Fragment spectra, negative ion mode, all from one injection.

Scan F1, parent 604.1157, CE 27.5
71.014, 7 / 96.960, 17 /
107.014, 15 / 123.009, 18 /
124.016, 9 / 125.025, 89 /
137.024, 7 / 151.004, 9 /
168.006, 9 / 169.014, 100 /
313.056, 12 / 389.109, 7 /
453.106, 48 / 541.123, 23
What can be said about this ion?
By mass alone: 137.024 C7H5O3-, 125.025 C6H5O3-, 71.014 C3H3O2-. No formula scored well. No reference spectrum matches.

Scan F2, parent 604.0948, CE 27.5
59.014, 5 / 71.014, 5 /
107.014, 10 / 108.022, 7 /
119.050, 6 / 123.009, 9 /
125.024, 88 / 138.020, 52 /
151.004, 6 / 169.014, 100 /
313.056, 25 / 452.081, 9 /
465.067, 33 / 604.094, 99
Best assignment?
Tentative formulas, best first: C26H22NO16-, score 0.90. Top candidate: [M-H]- of C26H23NO16. If C26H22NO16-: fragment formulas: 465.067 C20H17O13-, 313.056 C13H13O9-, 169.014 C7H5O5-, 138.020 C6H4NO3-, 125.024 C6H5O3-, 119.050 C8H7O-, 71.014 C3H3O2-, 59.014 C2H3O2-. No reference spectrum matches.

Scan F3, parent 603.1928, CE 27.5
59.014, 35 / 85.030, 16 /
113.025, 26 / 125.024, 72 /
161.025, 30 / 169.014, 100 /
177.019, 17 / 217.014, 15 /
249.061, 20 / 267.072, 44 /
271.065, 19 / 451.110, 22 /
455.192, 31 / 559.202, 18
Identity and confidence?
Ion C26H35O16-, likely [M-H]- of C26H36O16; structure open.
Annotated peaks: 59.014 C2H3O2-; 85.030 C4H5O2-; 113.025 C5H5O3-; 125.024 C6H5O3-; 161.025 C9H5O3-; 169.014 C7H5O5-; 177.019 C9H5O4-; 249.061 C9H13O8-; 267.072 C9H15O9-; 451.110 C17H23O14-; 455.192 C22H31O10-; 559.202 C25H35O14-

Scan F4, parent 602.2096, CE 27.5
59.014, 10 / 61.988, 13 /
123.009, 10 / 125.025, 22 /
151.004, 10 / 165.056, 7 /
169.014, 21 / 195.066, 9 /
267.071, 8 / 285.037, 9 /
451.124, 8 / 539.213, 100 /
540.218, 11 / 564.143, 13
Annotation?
By mass alone: 125.025 C6H5O3-, 59.014 C2H3O2-. No formula scored well. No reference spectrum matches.

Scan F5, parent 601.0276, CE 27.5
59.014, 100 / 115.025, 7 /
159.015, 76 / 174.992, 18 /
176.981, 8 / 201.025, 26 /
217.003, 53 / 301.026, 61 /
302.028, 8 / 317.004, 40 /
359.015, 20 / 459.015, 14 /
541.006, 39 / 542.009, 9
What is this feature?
Losses from the precursor: C2H4O2 to 541.006. By mass alone: 59.014 C2H3O2-. No formula scored well. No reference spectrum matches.

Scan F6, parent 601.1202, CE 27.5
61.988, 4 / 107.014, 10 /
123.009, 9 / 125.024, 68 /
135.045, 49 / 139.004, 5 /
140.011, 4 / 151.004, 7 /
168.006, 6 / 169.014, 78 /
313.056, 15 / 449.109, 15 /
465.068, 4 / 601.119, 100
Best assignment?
Tentatively Eriodictyol 7-(6-galloylglucoside), O=C(OCC1OC(Oc2cc(O)c3c(c2)OC(c2ccc(O)c(O)c2)CC3=O)C(O)C(O)C1O)c1cc(O)c(O)c(O)c1 or a related isomer (C28H26O15, [M-H]-).
Annotated peaks: 125.024 C6H5O3-; 135.045 C8H7O2-; 169.014 C7H5O5-; 313.056 C13H13O9-; 449.109 C21H21O11-; 465.068 C20H17O13-; 601.119 precursor

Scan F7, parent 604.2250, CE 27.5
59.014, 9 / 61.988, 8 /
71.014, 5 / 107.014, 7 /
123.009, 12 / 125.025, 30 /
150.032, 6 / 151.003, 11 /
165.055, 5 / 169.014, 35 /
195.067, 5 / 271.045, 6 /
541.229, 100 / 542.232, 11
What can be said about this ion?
By mass alone: 125.025 C6H5O3-, 71.014 C3H3O2-, 59.014 C2H3O2-. No formula scored well. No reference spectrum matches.

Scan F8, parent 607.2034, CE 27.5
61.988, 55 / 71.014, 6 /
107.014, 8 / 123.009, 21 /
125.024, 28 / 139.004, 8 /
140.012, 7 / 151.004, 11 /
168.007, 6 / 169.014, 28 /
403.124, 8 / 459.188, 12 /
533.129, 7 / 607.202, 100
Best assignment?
Tentative composition C29H35O14-.
Annotated peaks: 71.014 C3H3O2-; 125.024 C6H5O3-; 140.012 C6H4O4-•; 168.007 C7H4O5-•; 169.014 C7H5O5-; 403.124 C17H23O11-; 459.188 C21H31O11-; 607.202 precursor

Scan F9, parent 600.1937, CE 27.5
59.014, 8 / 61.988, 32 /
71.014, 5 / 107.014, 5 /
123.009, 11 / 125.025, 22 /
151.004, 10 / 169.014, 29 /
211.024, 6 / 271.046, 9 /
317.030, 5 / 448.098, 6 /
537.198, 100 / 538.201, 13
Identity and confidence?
Tentative composition C26H34NO15-.

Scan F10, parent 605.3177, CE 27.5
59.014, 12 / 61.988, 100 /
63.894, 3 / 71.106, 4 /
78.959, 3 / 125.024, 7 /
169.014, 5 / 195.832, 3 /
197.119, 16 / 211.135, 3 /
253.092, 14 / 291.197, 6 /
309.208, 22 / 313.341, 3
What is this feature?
By mass alone: 125.024 C6H5O3-, 59.014 C2H3O2-. No formula scored well. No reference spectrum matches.

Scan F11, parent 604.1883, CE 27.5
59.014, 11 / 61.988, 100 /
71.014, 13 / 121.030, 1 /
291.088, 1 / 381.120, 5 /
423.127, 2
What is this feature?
Tentative formulas, best first: C25H34NO16-, score 0.90; C26H38NO11S2-, score 0.09. If C25H34NO16-: peaks explained: 381.120 C18H21O9-, 71.014 C3H3O2-, 59.014 C2H3O2-. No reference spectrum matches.

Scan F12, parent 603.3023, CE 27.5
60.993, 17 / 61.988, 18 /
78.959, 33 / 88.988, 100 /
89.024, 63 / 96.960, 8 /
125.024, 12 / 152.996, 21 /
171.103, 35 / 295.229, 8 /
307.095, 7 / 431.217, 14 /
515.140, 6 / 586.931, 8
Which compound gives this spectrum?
By mass alone: 171.103 C9H15O3-, 125.024 C6H5O3-, 89.024 C3H5O3-. Possible markers: 89.024 (lactate). No formula scored well. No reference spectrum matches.

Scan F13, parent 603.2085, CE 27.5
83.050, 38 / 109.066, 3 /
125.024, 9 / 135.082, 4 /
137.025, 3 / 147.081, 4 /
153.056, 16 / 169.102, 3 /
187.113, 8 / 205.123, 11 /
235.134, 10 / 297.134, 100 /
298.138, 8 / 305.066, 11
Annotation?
Tentative composition C30H35O13-. Class: Prenol lipids.
Annotated peaks: 83.050 C5H7O-; 125.024 C6H5O3-; 153.056 C8H9O3-; 187.113 C13H15O-; 205.123 C13H17O2-; 235.134 C14H19O3-; 297.134 C15H21O6-; 305.066 C15H13O7-
Chance of each structure for C29H34O11 [M+HCOO]-: Roritoxin B, CC1=CC2OC3CC4OC(=O)C=CC=CC56OCCC7(OC7C(=O)OCC2(CC1)C4(C)C31CO1)C5OC(O)C6O, p=38%; CC1=CC2OC3CC4OC(=O)C=CCCC56OCCC7(OC7C(=O)OCC2(CC1)C4(C)C31CO1)C5OC(=O)C6O, p=10%; other, p=52%

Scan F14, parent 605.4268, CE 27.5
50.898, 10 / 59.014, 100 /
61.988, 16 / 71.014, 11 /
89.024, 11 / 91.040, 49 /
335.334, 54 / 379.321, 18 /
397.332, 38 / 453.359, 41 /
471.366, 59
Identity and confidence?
Tentative composition C32H61O10-.
Annotated peaks: 59.014 C2H3O2-; 71.014 C3H3O2-; 89.024 C3H5O3-; 91.040 C3H7O3-; 335.334 C23H43O-; 397.332 C24H45O4-; 453.359 C27H49O5-

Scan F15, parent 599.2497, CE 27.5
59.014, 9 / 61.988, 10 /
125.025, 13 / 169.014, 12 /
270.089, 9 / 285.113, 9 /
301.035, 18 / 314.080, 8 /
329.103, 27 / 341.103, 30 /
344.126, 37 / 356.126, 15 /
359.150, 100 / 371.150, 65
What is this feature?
Tentative composition C32H39O11-.
Annotated peaks: 59.014 C2H3O2-; 125.025 C6H5O3-; 169.014 C7H5O5-; 285.113 C17H17O4-; 301.035 C15H9O7-; 329.103 C18H17O6-; 341.103 C19H17O6-; 344.126 C19H20O6-•; 356.126 C20H20O6-•; 359.150 C20H23O6-; 371.150 C21H23O6-

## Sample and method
Source given for the study: Calliandra haematocephala
Mass spectrometer: Q Exactive
Dataset: Reference metabolome of Calliandra haematocephala, several tissues, redundant spectra removed
